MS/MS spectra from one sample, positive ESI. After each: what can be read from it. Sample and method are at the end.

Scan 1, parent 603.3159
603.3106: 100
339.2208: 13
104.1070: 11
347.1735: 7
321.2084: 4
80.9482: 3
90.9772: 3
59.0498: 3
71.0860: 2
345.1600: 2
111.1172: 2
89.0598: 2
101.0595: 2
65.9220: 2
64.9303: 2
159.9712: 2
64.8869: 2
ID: Fragments with one fitting formula: 111.1172 C8H15+, 104.1070 C5H14NO+, 101.0595 C5H9O2+, 89.0598 C4H9O2+, 71.0860 C5H11+, 59.0498 C3H7O+. Commonly read as 104.1070 (choline), though other structures fit. No formula scored well. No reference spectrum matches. RT = 35.5 min

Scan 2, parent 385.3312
319.1423: 100
59.0499: 99 (C3H7O+)
121.1014: 84 (C9H13+)
135.1168: 72 (C10H15+)
95.0860: 67 (C7H11+)
81.0704: 58 (C6H9+)
97.1016: 58 (C7H13+)
83.0862: 57 (C6H11+)
109.1016: 50 (C8H13+)
57.0707: 44 (C4H9+)
69.0706: 42 (C5H9+)
275.2730: 41
67.0549: 38 (C5H7+)
71.0861: 37 (C5H11+)
367.3204: 36
293.2838: 35 (C20H37O+ (C3H8O3 lost))
149.1329: 31 (C11H17+)
107.0860: 30 (C8H11+)
111.1170: 30 (C8H15+)
123.1170: 29 (C9H15+)
117.0915: 26 (C6H13O2+)
337.1527: 26
60.0815: 26
317.1255: 23
324.3257: 21
59.0612: 20
66.9371: 19
85.1016: 19 (C6H13+)
57.0343: 18 (C3H5O+)
344.7950: 17
163.1481: 17 (C12H19+)
55.0549: 16 (C4H7+)
285.1310: 16
137.1326: 16 (C10H17+)
276.8685: 15
320.1464: 14
ID: The ion is C23H45O4+. Likely class: Glycerolipids. Estimated probability 1.00. RT = 35.6 min

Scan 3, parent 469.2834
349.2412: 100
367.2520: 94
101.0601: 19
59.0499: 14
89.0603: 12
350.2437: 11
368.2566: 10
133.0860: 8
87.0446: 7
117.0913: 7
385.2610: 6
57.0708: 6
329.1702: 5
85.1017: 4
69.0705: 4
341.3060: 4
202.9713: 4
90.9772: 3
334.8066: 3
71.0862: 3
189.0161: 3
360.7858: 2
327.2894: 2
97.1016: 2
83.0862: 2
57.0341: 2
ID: Fragments with one fitting formula: 133.0860 C6H13O3+, 117.0913 C6H13O2+, 101.0601 C5H9O2+, 89.0603 C4H9O2+, 87.0446 C4H7O2+. No formula scored well. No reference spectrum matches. RT = 35.6 min

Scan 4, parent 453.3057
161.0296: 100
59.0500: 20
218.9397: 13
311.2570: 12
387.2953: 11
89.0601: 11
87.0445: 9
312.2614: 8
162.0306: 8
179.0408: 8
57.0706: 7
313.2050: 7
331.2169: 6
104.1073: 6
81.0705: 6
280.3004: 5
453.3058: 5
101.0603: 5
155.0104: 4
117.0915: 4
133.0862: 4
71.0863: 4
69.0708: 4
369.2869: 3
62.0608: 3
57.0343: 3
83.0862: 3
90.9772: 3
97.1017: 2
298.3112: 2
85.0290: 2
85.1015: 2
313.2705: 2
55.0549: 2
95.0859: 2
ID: Fragments with one fitting formula: 104.1073 C5H14NO+, 89.0601 C4H9O2+, 87.0445 C4H7O2+, 81.0705 C6H9+. No formula scored well. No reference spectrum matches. RT = 35.7 min

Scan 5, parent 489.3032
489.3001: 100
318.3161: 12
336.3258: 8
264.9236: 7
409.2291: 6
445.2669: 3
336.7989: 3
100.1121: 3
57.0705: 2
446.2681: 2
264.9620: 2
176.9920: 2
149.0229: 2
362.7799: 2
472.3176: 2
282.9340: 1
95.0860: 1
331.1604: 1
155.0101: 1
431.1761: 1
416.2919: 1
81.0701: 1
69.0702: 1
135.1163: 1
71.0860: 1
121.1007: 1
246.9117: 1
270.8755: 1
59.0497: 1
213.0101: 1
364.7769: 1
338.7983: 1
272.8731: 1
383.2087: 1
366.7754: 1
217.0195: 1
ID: Fragments with one fitting formula: 100.1121 C6H14N+, 95.0860 C7H11+, 81.0701 C6H9+, 71.0860 C5H11+, 69.0702 C5H9+, 59.0497 C3H7O+, 57.0705 C4H9+. No formula scored well. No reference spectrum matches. RT = 35.9 min

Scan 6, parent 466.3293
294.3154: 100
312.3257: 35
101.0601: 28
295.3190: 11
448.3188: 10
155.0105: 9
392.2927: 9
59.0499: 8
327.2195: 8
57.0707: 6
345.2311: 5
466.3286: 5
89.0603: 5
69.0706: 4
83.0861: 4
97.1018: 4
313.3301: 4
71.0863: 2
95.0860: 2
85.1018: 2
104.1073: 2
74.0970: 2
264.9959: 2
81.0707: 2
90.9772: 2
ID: The ion is C23H49NO6P+. RT = 35.9 min

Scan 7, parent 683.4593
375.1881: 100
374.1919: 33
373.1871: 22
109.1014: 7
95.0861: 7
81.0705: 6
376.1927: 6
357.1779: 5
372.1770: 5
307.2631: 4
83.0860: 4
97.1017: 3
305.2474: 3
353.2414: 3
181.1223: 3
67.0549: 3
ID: Fragments with one fitting formula: 109.1014 C8H13+, 95.0861 C7H11+, 81.0705 C6H9+. Formula candidates: C33H68N2O10P+ (score 0.11, explains 95%). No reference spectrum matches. RT = 36.5 min

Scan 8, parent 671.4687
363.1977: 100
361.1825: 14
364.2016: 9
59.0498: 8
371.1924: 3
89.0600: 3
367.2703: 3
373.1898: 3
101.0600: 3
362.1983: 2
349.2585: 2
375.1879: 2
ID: Fragments with one fitting formula: 59.0498 C3H7O+. Formula candidates: C32H67N2O12+ (score 0.13, explains 79%). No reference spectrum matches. RT = 36.6 min

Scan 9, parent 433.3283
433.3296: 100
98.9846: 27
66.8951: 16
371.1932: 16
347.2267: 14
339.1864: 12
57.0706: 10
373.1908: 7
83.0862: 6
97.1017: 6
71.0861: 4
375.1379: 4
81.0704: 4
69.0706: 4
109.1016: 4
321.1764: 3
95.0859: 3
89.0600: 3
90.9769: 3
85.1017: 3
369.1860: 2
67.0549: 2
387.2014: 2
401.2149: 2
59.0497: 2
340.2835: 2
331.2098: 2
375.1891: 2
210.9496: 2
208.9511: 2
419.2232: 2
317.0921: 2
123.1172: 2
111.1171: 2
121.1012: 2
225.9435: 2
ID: The ion is C25H46NaO4+. Another ion of the same compound would help confirm this. RT = 36.7 min

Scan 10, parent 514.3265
471.2846: 100 (C23H45NaO6P+ (C2H5N lost))
176.9923: 43 (C3H7NaO5P+)
129.0525: 27 (C4H10NaO3+)
59.0500: 18 (C3H7O+)
371.1919: 17
472.2903: 13
453.2730: 9
221.9507: 8
391.3179: 7
195.0035: 6 (C3H9NaO6P+)
347.2254: 6
117.0913: 6 (C6H13O2+)
120.9662: 5
145.9976: 5 (C2H6NNaO3P+)
95.0860: 5 (C7H11+)
89.0600: 3
387.2016: 2
101.0600: 2
57.0706: 2
486.1548: 2
ID: A weak lead: LPE O-20:2, C25H50NO6P, [M+Na]+. Estimated probability 0.68. RT = 36.7 min

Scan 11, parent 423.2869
101.0601: 100 (C5H9O2+)
347.2249: 88
367.2518: 81
349.2404: 74
59.0500: 49 (C3H7O+)
89.0602: 46
69.0706: 38 (C5H9+)
57.0707: 36 (C4H9+)
71.0861: 35 (C5H11+)
97.1016: 32 (C7H13+)
81.0704: 26 (C6H9+)
83.0860: 25 (C6H11+)
95.0860: 22 (C7H11+)
266.8948: 20
109.1014: 13 (C8H13+)
115.0756: 13 (C6H11O2+)
67.0549: 13 (C5H7+)
173.0296: 12
55.0549: 11 (C4H7+)
348.2284: 10
268.8933: 10
187.0445: 10
85.1016: 9 (C6H13+)
149.0232: 8
187.0743: 8 (C7H16KO3+)
91.0546: 7 (C7H7+)
385.1932: 7
133.0859: 7
155.0105: 7 (C5H8KO3+)
135.1171: 7 (C10H15+)
363.1983: 7
105.0706: 6 (C8H9+)
111.1172: 6 (C8H15+)
409.2465: 6
121.1013: 6 (C9H13+)
345.1742: 6
ID: Probably MG 20:1, C23H44O4, as [M+K]+. Another ion of the same compound would help confirm this. Estimated probability 0.80. RT = 36.8 min

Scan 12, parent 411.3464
95.0859: 100 (C7H11+)
81.0704: 92 (C6H9+)
83.0860: 69 (C6H11+)
109.1014: 64 (C8H13+)
69.0705: 63 (C5H9+)
97.1016: 58 (C7H13+)
121.1013: 56 (C9H13+)
301.2889: 48 (C22H37+ (C3H10O4 lost))
319.2993: 43
57.0707: 42 (C4H9+)
123.1170: 39 (C9H15+)
135.1168: 38 (C10H15+)
67.0549: 37 (C5H7+)
345.1774: 36
393.3362: 35 (C25H45O3+ (H2O lost))
161.1324: 33 (C12H17+)
175.1481: 30 (C13H19+)
111.1173: 27 (C8H15+)
71.0862: 25 (C5H11+)
133.1010: 23 (C10H13+)
55.0550: 22 (C4H7+)
107.0858: 20 (C8H11+)
59.0499: 19 (C3H7O+)
149.1321: 19 (C11H17+)
93.0704: 18 (C7H9+)
375.1877: 16
137.1321: 16 (C10H17+)
147.1169: 16 (C11H15+)
85.1018: 14 (C6H13+)
97.0653: 13 (C6H9O+)
219.2106: 12 (C16H27+ (C9H20O4 lost))
79.0547: 12 (C6H7+)
151.1483: 12 (C11H19+)
57.0343: 11 (C3H5O+)
119.0860: 10 (C9H11+)
189.1640: 10 (C14H21+)
ID: C25H47O4+; most likely C25H46O4 as [M+H]+. No structure assigned. Likely class: Glycerolipids. Estimated probability 0.96. RT = 36.8 min

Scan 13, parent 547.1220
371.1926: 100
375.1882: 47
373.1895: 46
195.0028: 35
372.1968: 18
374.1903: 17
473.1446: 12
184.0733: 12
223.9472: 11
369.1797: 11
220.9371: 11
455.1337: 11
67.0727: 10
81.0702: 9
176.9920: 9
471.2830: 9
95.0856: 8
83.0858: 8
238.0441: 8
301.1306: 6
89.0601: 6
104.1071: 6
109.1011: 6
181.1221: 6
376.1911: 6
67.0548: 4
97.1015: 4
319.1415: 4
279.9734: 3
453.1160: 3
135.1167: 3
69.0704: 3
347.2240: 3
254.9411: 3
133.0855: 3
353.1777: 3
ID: Fragments with one fitting formula: 109.1011 C8H13+, 104.1071 C5H14NO+, 95.0856 C7H11+, 89.0601 C4H9O2+, 83.0858 C6H11+, 81.0702 C6H9+. No formula scored well. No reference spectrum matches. RT = 36.8 min

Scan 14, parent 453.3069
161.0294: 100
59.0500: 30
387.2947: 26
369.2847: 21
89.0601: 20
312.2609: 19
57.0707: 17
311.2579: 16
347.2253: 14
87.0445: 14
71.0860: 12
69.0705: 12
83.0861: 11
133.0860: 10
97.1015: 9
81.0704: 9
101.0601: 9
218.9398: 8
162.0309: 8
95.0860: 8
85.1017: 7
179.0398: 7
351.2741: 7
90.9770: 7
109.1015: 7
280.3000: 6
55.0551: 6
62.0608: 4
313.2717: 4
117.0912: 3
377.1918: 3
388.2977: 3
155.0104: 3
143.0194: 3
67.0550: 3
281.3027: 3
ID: Fragments with one fitting formula: 133.0860 C6H13O3+, 109.1015 C8H13+, 101.0601 C5H9O2+, 97.1015 C7H13+, 95.0860 C7H11+, 89.0601 C4H9O2+, 87.0445 C4H7O2+, 85.1017 C6H13+, 83.0861 C6H11+, 81.0704 C6H9+, 71.0860 C5H11+, 69.0705 C5H9+. Commonly read as 89.0601 (polyethylene glycol unit), though other structures fit. No formula scored well. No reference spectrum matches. RT = 36.8 min

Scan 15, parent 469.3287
349.2412: 100
367.2525: 99
62.0608: 65
101.0602: 58 (C5H9O2+)
59.0499: 55 (C3H7O+)
57.0707: 54 (C4H9+)
89.0602: 45
75.0447: 38 (C3H7O2+)
133.0863: 30
469.3285: 28 (C28H46NaO4+ precursor)
71.0862: 26 (C5H11+)
85.1017: 25 (C6H13+)
329.1740: 25 (C18H26NaO4+ (C10H20 lost))
296.3232: 23
69.0706: 23 (C5H9+)
83.0861: 22 (C6H11+)
81.0705: 21 (C6H9+)
98.9845: 20
109.1018: 20 (C8H13+)
95.0861: 17 (C7H11+)
87.0448: 12 (C4H7O2+)
97.1015: 12 (C7H13+)
295.3192: 12
155.0106: 12
334.8064: 12
294.3156: 12
314.3321: 11
57.0343: 11 (C3H5O+)
90.9772: 11
368.2565: 10
264.9956: 8
219.0169: 8
189.0157: 7 (C8H6NaO4+)
111.1173: 7 (C8H15+)
350.2441: 7
347.2292: 7
ID: Tentative composition C28H46NaO4+. This spectrum alone may not be enough to confirm it. Estimated probability 0.67. RT = 37.0 min

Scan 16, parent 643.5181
500.4827: 100 (C34H62NO+ (C2H10NO4P lost))
262.2530: 54 (C18H32N+)
347.2252: 42
518.4932: 23 (C34H64NO2+ (C2H8NO3P lost))
280.2635: 18 (C18H34NO+)
501.4857: 15
95.0859: 11 (C7H11+)
81.0704: 9 (C6H9+)
59.0498: 8 (C3H7O+)
67.0548: 8 (C5H7+)
353.2381: 7
104.1073: 7 (C5H14NO+)
371.1917: 6
109.1016: 6 (C8H13+)
89.0601: 6
83.0862: 5 (C6H11+)
365.2385: 5
97.1013: 5 (C7H13+)
519.4979: 5
373.1904: 3
69.0705: 3
245.2264: 3
133.0860: 3
133.1015: 3
101.0601: 3
348.2319: 3
359.1917: 3
57.0707: 3
119.0854: 2
126.0315: 2
263.2563: 2
361.1888: 2
ID: [M+H]+ of C36H71N2O5P; a weak lead is CCCCCCCCCC=CCCC=CC(O)C(COP(=O)(O)CCN)NC(=O)CCCCCCCCCCCCCCC or something close to it. Estimated probability 0.52. RT = 37.1 min.
Possible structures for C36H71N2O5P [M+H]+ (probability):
- 0.37 CCCCCCCCCC=CCCC=CC(O)C(COP(=O)(O)CCN)NC(=O)CCCCCCCCCCCCCCC
- 0.63 not listed

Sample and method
Organism: Bathymodiolus puteoserpentis
Instrument: Q Exactive
Preparation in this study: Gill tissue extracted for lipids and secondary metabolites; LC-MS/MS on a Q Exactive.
Material: gill tissue
Title: Bathymodiolus comp
